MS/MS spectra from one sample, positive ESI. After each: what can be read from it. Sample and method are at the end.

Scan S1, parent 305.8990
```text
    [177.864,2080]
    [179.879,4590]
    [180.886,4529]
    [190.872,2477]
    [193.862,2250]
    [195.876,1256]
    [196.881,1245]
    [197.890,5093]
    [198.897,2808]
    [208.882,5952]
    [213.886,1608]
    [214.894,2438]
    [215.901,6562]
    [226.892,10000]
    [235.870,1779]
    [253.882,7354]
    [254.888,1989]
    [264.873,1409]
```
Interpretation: Reads as inorganic or metal-containing ion. (p = 0.80). Retention time: 744 s.

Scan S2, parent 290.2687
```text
    [88.078,1390]
    [115.963,781]
    [118.083,583]
    [242.248,10000] C15H32NO+ (CH4O2 lost)
    [243.250,2031]
    [290.268,3298] precursor
```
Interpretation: Ion C16H36NO3+, likely [M+H]+ of C16H35NO3; structure open. This scan alone may not settle the call. (p = 0.72). Retention time: 322 s.

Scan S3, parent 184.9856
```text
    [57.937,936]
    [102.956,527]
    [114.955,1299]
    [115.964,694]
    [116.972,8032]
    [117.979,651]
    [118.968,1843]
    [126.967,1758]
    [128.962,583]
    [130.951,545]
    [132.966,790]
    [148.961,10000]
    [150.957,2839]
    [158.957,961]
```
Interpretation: Reads as inorganic or metal-containing ion. (p = 0.80). Retention time: 733 s.

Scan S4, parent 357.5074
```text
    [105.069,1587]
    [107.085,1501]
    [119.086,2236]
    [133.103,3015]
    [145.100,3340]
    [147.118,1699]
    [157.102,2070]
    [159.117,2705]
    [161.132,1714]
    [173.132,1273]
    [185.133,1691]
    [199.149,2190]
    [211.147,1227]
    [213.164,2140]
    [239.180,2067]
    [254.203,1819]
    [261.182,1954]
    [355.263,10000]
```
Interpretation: Fragments with one fitting formula: 157.102 C12H13+, 147.118 C11H15+, 119.086 C9H11+, 107.085 C8H11+, 105.069 C8H9+. Formula: undetermined. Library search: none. Retention time: 311 s.

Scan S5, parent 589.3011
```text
    [343.165,10000] C19H23N2O4+
    [344.168,2095]
    [464.218,582]
    [465.224,599] C28H33O6+
    [589.302,1031] precursor
```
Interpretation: Tentatively C=CC1=C(C)C(CC2=NC(=Cc3[nH]c(CC4NC(=O)C(C)=C4CC)c(C)c3CCC(=O)O)C(CCC(=O)O)=C2C)NC1=O (C33H40N4O6, [M+H]+). Class: Tetrapyrroles and derivatives. (p = 0.55). Retention time: 250 s.
Structure candidates for C33H40N4O6 [M+H]+, most likely first: C=CC1=C(C)C(CC2=NC(=Cc3[nH]c(CC4NC(=O)C(C)=C4CC)c(C)c3CCC(=O)O)C(CCC(=O)O)=C2C)NC1=O (55%); not listed (45%)

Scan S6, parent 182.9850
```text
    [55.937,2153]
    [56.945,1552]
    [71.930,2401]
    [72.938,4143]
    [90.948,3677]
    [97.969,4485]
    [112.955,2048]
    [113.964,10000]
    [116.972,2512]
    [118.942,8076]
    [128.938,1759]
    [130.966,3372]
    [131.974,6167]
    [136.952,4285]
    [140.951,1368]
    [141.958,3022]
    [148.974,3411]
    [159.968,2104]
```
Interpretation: Reads as inorganic or metal-containing ion. (p = 0.80). Retention time: 749 s.

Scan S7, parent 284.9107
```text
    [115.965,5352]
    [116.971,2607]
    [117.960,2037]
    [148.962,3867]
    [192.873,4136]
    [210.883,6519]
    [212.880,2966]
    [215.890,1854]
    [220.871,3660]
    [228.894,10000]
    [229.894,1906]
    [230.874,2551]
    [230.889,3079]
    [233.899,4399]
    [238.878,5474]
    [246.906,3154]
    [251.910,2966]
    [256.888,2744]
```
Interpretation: Reads as inorganic or metal-containing ion. (p = 0.80). Retention time: 661 s.

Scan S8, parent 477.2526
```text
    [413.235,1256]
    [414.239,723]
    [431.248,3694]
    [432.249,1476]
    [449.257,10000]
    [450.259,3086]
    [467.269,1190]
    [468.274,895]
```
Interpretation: Losses from the precursor: CO to 449.257, CH2O2 to 431.248, CH2O2 + H2O to 413.235. Formula: undetermined. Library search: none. Retention time: 354 s.

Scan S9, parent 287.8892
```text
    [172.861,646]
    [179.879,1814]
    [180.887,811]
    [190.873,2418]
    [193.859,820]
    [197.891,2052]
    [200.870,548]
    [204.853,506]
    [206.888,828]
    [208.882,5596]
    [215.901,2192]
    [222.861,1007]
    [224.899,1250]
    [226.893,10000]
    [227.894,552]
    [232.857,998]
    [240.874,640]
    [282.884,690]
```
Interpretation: Reads as inorganic or metal-containing ion. (p = 0.80). Retention time: 746 s.

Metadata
Organism: Homo sapiens
Instrument: impact
Study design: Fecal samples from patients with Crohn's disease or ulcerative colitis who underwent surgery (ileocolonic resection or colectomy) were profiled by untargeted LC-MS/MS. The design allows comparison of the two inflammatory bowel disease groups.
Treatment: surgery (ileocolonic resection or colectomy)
Clinical group: Crohn's disease
Material: feces
Dataset: SEED Grants - IBD Fecal
